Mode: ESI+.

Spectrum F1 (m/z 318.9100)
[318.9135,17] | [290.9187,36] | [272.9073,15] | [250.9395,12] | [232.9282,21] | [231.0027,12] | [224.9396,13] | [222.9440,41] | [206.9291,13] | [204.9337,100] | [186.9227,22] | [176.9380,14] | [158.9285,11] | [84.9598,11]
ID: Likely inorganic or metal-containing ion. Confidence 0.80. Retention time: 13 s.

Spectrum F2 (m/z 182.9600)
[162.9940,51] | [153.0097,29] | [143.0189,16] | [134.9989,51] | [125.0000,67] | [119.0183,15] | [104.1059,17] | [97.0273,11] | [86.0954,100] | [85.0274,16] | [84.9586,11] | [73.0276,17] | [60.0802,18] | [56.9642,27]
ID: No formula scored well. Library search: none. Retention time: 13 s.

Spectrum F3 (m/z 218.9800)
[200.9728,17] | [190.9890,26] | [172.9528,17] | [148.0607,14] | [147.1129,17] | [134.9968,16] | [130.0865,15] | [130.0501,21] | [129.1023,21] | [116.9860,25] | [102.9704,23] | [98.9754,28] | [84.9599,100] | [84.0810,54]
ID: Likely inorganic or metal-containing ion. Confidence 0.80. Retention time: 13 s.

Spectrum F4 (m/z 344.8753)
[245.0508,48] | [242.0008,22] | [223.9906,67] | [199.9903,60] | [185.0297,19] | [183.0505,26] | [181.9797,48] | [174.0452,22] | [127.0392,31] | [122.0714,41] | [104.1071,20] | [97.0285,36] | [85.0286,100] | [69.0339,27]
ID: Likely inorganic or metal-containing ion. A better scan would help confirm this. Confidence 0.78. Retention time: 14 s.

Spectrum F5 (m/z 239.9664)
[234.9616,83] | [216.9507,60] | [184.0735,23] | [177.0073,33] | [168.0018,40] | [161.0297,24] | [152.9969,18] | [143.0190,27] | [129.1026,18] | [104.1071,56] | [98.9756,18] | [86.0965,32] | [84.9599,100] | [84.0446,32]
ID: No formula scored well. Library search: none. Retention time: 14 s.

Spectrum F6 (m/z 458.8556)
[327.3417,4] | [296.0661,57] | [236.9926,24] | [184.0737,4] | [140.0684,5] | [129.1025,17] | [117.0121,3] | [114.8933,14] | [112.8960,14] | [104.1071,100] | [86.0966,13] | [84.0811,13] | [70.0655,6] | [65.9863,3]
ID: Fragments with one fitting formula: 129.1025 C6H13N2O+, 104.1071 C5H14NO+, 86.0966 C5H12N+, 84.0811 C5H10N+, 70.0655 C4H8N+. No formula scored well. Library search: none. Retention time: 14 s.

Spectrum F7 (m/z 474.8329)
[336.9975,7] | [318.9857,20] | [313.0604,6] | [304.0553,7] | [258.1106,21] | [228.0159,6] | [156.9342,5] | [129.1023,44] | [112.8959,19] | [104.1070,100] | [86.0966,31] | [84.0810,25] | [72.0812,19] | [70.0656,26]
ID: Likely inorganic or metal-containing ion. A better scan would help confirm this. Confidence 0.78. Retention time: 14 s.

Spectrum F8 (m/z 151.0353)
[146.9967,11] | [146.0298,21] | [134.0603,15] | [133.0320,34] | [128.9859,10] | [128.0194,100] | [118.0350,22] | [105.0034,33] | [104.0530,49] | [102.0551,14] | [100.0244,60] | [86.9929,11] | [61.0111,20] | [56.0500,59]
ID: Probably not a sample metabolite as such: magnesium adduct ion, MgC5H7N2O2+. A better scan would help confirm this. Confidence 0.77. Retention time: 15 s.

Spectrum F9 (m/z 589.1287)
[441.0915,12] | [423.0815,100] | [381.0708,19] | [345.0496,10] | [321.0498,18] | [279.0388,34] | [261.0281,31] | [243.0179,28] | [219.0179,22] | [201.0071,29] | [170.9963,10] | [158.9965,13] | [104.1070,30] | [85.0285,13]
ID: Fragments with one fitting formula: 104.1070 C5H14NO+, 85.0285 C4H5O2+. No formula scored well. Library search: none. Retention time: 15 s.

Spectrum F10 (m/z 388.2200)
[257.1243,8] C10H17N4O4+ | [242.1503,28] C11H20N3O3+ | [225.1237,15] C11H17N2O3+ | [147.0766,27] C5H11N2O3+ | [131.1181,31] C6H15N2O+ | [130.0501,15] C5H8NO3+ | [129.1023,41] C6H13N2O+ | [110.0714,29] C5H8N3+ | [104.1072,7] C5H14NO+ | [86.0966,100] C5H12N+ | [84.0810,24] C5H10N+ | [84.0446,10] C4H6NO+ | [72.0811,11] C4H10N+ | [70.0655,13] C4H8N+
ID: [M+H]+ of C16H29N5O6; a weak lead is Leu-Gln-Gln, CC(C)CC(N)C(=O)NC(CCC(N)=O)C(=O)NC(CCC(N)=O)C(=O)O or something close to it. Class: Polypeptides. Confidence 0.52. Retention time: 15 s.
Possible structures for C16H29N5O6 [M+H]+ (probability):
- Leu-Gln-Gln, CC(C)CC(N)C(=O)NC(CCC(N)=O)C(=O)NC(CCC(N)=O)C(=O)O 0.18
- none of these 0.82

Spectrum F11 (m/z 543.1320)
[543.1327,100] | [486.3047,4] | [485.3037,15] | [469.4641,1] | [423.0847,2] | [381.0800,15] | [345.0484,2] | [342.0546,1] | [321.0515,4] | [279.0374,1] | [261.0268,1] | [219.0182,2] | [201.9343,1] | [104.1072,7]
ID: The ion is C21H28NaO15+. A better scan would help confirm this. Retention time: 16 s.

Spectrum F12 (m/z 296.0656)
[296.0659,23] precursor | [236.9927,27] C5H11KO6P+ from *CCOP(=O)([O-])OCC(O)CO | [105.1104,2] | [104.1071,100] C5H14NO+ choline | [86.0966,17] C5H12N+
ID: [M+K]+ of C8H20NO6P, probably Glycero-3-phosphocholine, C[N+](C)(C)CCOP(=O)([O-])OCC(O)CO. Class: Glycerophospholipids. Confidence 0.87. Retention time: 16 s.
Possible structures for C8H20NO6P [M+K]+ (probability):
- Glycero-3-phosphocholine, C[N+](C)(C)CCOP(=O)([O-])OCC(O)CO 0.87
- none of these 0.13

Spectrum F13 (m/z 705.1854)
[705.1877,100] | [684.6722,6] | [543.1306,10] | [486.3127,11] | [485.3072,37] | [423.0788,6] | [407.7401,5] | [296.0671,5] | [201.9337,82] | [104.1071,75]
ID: The ion is C27H38NaO20+. A better scan would help confirm this. Some main peaks are unassigned, so the spectrum may be mixed. Retention time: 17 s.

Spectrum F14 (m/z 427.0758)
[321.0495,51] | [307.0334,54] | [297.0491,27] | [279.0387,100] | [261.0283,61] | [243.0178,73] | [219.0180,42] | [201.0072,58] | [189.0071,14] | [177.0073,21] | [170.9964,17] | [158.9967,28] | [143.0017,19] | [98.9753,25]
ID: Likely metal adduct ion. Confidence 0.58. Retention time: 17 s.

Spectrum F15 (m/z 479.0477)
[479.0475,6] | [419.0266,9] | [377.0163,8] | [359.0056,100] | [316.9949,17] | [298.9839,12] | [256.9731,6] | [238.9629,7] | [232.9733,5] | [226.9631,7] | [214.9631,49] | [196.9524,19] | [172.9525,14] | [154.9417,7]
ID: Likely inorganic or metal-containing ion. A better scan would help confirm this. Confidence 0.69. Retention time: 18 s.

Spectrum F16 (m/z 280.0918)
[280.0919,34] precursor | [221.0188,100] C5H11NaO6P+ from *CCOP(=O)([O-])OCC(O)CO | [219.0179,18] | [200.0442,34] | [199.9903,16] | [191.0390,33] | [182.0337,12] | [170.0336,15] | [161.0283,15] | [158.9965,14] | [104.1071,74] C5H14NO+ choline | [104.0528,19] | [86.0966,17] C5H12N+ | [85.0286,21] C4H5O2+
ID: [M+Na]+ of C8H20NO6P, probably Glycero-3-phosphocholine, C[N+](C)(C)CCOP(=O)([O-])OCC(O)CO. Confidence 0.75. Retention time: 18 s.
Possible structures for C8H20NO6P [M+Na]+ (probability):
- Glycero-3-phosphocholine, C[N+](C)(C)CCOP(=O)([O-])OCC(O)CO 0.75
- beta-glycerylphosphocholine, C[N+](C)(C)CCOP(=O)([O-])OC(CO)CO 0.06
- none of these 0.19

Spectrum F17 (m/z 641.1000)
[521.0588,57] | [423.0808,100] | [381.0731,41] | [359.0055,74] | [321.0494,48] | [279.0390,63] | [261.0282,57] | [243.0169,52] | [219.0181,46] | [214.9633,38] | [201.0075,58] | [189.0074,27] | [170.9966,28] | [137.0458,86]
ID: Fragments with one fitting formula: 137.0458 C5H5N4O+. No formula scored well. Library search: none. Retention time: 19 s.

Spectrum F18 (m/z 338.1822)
[338.1822,100] precursor | [321.1560,19] C15H21N4O4+ | [279.1330,6] | [278.1500,6] C14H20N3O3+ | [206.0926,8] C10H12N3O2+ | [175.1192,57] C6H15N4O2+ | [158.0927,11] C6H12N3O2+ | [157.1087,6] C6H13N4O+ | [140.0820,6] C6H10N3O+ | [136.0759,24] C8H10NO+ | [116.0707,8] C5H10NO2+ | [112.0871,16] C5H10N3+ | [70.0655,72] C4H8N+ | [60.0561,24]
ID: [M+H]+ of C15H23N5O4; a weak lead is Arginyltyrosine, N=C(N)NCCCC(N)C(=O)NC(Cc1ccc(O)cc1)C(=O)O or something close to it. Class: Carboxylic acids and derivatives. Confidence 0.51. Retention time: 19 s.
Possible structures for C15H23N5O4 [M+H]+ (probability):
- Arginyltyrosine, N=C(N)NCCCC(N)C(=O)NC(Cc1ccc(O)cc1)C(=O)O 0.25
- Kyotorphin, N=C(N)NCCCC(NC(=O)C(N)Cc1ccc(O)cc1)C(=O)O 0.10
- none of these 0.65

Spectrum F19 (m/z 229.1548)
[229.1551,100] precursor | [186.1062,3] | [183.1131,12] C9H15N2O2+ | [182.1290,2] | [172.9525,3] | [142.0865,18] C7H12NO2+ | [127.0326,6] | [118.0863,7] C5H12NO2+ | [86.0966,8] C5H12N+ | [84.0446,11] C4H6NO+ | [83.0606,7] C4H7N2+ | [72.0811,18] C4H10N+ | [70.0655,11] C4H8N+ pyrrolinium (proline/pyrrolidine immonium) | [60.0813,6] C3H10N+ protonated trimethylamine
ID: [M]+ of C11H21N2O3, probably Tmap, CC(C(=O)N1CCCC1C(=O)[O-])[N+](C)(C)C. Class: Carboxylic acids and derivatives. Confidence 0.72. Retention time: 19 s.
Possible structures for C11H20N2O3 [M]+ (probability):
- Tmap, CC(C(=O)N1CCCC1C(=O)[O-])[N+](C)(C)C 0.72
- none of these 0.28

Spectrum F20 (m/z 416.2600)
[416.2620,100] precursor | [399.2380,12] | [288.2025,13] C12H26N5O3+ | [225.1713,20] C11H21N4O+ | [175.1189,25] C6H15N4O2+ | [157.1089,13] C6H13N4O+ | [129.1023,16] C6H13N2O+ | [112.0869,18] C5H10N3+ | [86.0966,29] C5H12N+ | [84.0808,13] C5H10N+ | [84.0445,10] C4H6NO+ | [72.0812,16] C4H10N+ | [70.0655,48] C4H8N+ | [60.0560,11]
ID: Ion C17H34N7O5+, likely [M+H]+ of C17H33N7O5; structure open. Class: Polypeptides. Confidence 0.98. Retention time: 21 s.
Possible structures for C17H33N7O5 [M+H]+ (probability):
- Arg-Ile-Gln, CCC(C)C(NC(=O)C(N)CCCN=C(N)N)C(=O)NC(CCC(N)=O)C(=O)O 0.18
- Arg-Leu-Gln, CC(C)CC(NC(=O)C(N)CCCN=C(N)N)C(=O)NC(CCC(N)=O)C(=O)O 0.09
- none of these 0.73

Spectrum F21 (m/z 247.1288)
[247.1284,5] precursor | [183.1131,4] C9H15N2O2+ | [148.0606,12] C5H10NO4+ | [147.0766,11] C5H11N2O3+ | [133.0610,5] C4H9N2O3+ | [130.0501,8] C5H8NO3+ | [98.9842,3] | [87.0998,3] | [86.0966,100] C5H12N+ | [85.0286,8] C4H5O2+ | [84.0810,3] | [84.0446,4] C4H6NO+ | [72.0811,43] C4H10N+ | [70.0655,4]
ID: [M+H]+ of C10H18N2O5; probably Val-Glu, CC(C)C(N)C(=O)NC(CCC(=O)O)C(=O)O or a near isomer. Class: Carboxylic acids and derivatives. Confidence 0.70. Retention time: 21 s.
Possible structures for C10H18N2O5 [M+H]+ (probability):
- Val-Glu, CC(C)C(N)C(=O)NC(CCC(=O)O)C(=O)O 0.70
- none of these 0.30

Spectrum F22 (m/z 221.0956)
[221.0952,7] precursor | [175.0885,12] | [173.0923,10] C7H13N2O3+ | [158.0624,7] | [150.0586,100] C5H12NO2S+ | [133.0320,33] C5H9O2S+ | [130.0502,7] C5H8NO3+ | [127.0867,18] C6H11N2O+ | [104.0530,57] C4H10NS+ | [86.0966,7] C5H12N+ | [74.0603,10] C3H8NO+ | [72.0812,41] C4H10N+ | [61.0111,6] C2H5S+ | [56.0500,19] C3H6N+
ID: [M+H]+ of C8H16N2O3S; a weak lead is Alanyl-methionine, CSCCC(NC(=O)C(C)N)C(=O)O or something close to it. Class: Carboxylic acids and derivatives. Confidence 0.55. Retention time: 22 s.
Possible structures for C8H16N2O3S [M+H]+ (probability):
- Alanyl-methionine, CSCCC(NC(=O)C(C)N)C(=O)O 0.55
- none of these 0.45

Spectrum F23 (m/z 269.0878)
[251.1503,3] | [223.1551,2] | [223.1081,13] | [182.0814,43] C9H12NO3+ | [178.0864,3] | [165.0549,26] | [156.0769,6] C6H10N3O2+ | [147.0442,3] | [137.0460,100] C5H5N4O+ | [136.0759,32] C8H10NO+ | [136.0621,33] | [123.0442,3] | [110.0714,28] C5H8N3+ | [60.0449,31] C2H6NO+
ID: [M+H]+ of C10H12N4O5; best candidate, uncertain: Inosine, O=c1nc[nH]c2c1ncn2C1OC(CO)C(O)C1O. A better scan would help confirm this. Confidence 0.65. Retention time: 22 s.
Possible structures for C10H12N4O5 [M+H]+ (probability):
- Inosine, O=c1nc[nH]c2c1ncn2C1OC(CO)C(O)C1O 0.65
- Allopurinol riboside, OCC1OC(n2ncc3c(O)ncnc32)C(O)C1O 0.03
- none of these 0.32

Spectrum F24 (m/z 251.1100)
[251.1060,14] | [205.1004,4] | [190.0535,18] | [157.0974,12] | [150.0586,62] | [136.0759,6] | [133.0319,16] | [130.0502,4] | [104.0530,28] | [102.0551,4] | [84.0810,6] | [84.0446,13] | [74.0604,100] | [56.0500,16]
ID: Fragments with one fitting formula: 157.0974 C7H13N2O2+, 84.0810 C5H10N+, 84.0446 C4H6NO+, 74.0604 C3H8NO+. No formula scored well. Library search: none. Retention time: 22 s.

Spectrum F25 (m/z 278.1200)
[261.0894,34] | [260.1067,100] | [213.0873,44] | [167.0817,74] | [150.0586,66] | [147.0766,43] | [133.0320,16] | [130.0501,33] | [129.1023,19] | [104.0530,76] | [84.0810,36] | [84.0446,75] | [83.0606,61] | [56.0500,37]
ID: Fragments with one fitting formula: 84.0810 C5H10N+, 84.0446 C4H6NO+, 56.0500 C3H6N+. No formula scored well. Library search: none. Retention time: 22 s.

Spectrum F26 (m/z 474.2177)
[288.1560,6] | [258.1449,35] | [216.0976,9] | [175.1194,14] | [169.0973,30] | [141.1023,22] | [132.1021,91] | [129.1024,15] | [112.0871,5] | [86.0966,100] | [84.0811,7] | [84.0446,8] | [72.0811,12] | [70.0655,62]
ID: Fragments with one fitting formula: 169.0973 C8H13N2O2+, 141.1023 C7H13N2O+, 132.1021 C6H14NO2+, 129.1024 C6H13N2O+, 112.0871 C5H10N3+, 86.0966 C5H12N+, 84.0811 C5H10N+, 84.0446 C4H6NO+, 72.0811 C4H10N+, 70.0655 C4H8N+. No formula scored well. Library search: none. Retention time: 22 s.

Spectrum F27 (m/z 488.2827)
[488.2832,100] precursor | [201.0871,17] C8H13N2O4+ | [175.1192,60] C6H15N4O2+ | [173.0923,16] C7H13N2O3+ | [158.0927,21] C6H12N3O2+ | [157.1337,20] C8H17N2O+ | [156.1136,15] C7H14N3O+ | [129.1022,18] C6H13N2O+ | [116.0707,16] C5H10NO2+ | [115.0866,11] C5H11N2O+ | [112.0870,11] C5H10N3+ | [86.0966,99] C5H12N+ | [85.0285,9] C4H5O2+ | [70.0655,39] C4H8N+
ID: Ion C20H38N7O7+, likely [M+H]+ of C20H37N7O7; structure open. A better scan would help confirm this. Confidence 0.90. Retention time: 23 s.

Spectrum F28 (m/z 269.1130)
[269.1133,8] precursor | [223.1080,20] C11H15N2O3+ | [182.0813,66] C9H12NO3+ | [178.0865,4] C10H12NO2+ | [165.0548,39] C9H9O3+ | [156.0768,4] | [147.0442,4] C9H7O2+ | [137.0459,100] | [136.0758,43] C8H10NO+ | [136.0620,18] | [123.0441,5] C7H7O2+ | [110.0714,20] | [87.0554,4] | [60.0449,43] C2H6NO+
ID: [M+H]+ of C12H16N2O5; a weak lead is Ser-Tyr, NC(CO)C(=O)NC(Cc1ccc(O)cc1)C(=O)O or something close to it. Class: Carboxylic acids and derivatives. Confidence 0.55. Retention time: 23 s.
Possible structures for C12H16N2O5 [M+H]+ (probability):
- Ser-Tyr, NC(CO)C(=O)NC(Cc1ccc(O)cc1)C(=O)O 0.55
- none of these 0.45

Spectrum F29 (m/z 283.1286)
[283.1281,9] precursor | [265.1178,3] | [237.1236,10] C12H17N2O3+ | [182.0814,49] C9H12NO3+ | [170.0926,6] | [165.0549,27] C9H9O3+ | [136.0759,31] C8H10NO+ | [120.0810,3] | [110.0714,4] | [86.0965,3] | [84.0446,4] | [74.0604,100] C3H8NO+ | [58.0657,4] C3H8N+ | [56.0500,9] C3H6N+
ID: [M+H]+ of C13H18N2O5; probably Thr-Tyr, CC(O)C(N)C(=O)NC(Cc1ccc(O)cc1)C(=O)O or a near isomer. Class: Carboxylic acids and derivatives. Confidence 0.76. Retention time: 25 s.
Possible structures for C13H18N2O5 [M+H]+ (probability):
- Thr-Tyr, CC(O)C(N)C(=O)NC(Cc1ccc(O)cc1)C(=O)O 0.76
- none of these 0.24

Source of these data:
Organism or sample type: Mus musculus
MS platform: Q Exactive
Sample: extract: methanol-water (1:1); method: reverse phase C18, positive ESI, Q Exactive; material: stomach
Study: ABX 3D Mouse Plates 1-16
Keywords: 3DMouse
